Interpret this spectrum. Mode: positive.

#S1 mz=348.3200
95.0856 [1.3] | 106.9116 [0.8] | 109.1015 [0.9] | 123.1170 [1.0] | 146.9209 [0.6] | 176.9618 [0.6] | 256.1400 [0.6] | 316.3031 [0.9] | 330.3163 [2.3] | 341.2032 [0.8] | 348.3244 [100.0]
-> Low-mass fragments fit 123.1170 C9H15+, 109.1015 C8H13+, 95.0856 C7H11+. Observed at 46.5 min.

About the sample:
Sample origin: Homo sapiens
Acquired on: LTQ Orbitrap Velos
Study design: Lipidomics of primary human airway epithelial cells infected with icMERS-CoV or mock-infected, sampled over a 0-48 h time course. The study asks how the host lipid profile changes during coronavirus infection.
Time: 48 h
Material: primary human airway epithelial cells
Method: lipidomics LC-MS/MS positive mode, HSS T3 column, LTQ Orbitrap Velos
Treatment: mock infection
Data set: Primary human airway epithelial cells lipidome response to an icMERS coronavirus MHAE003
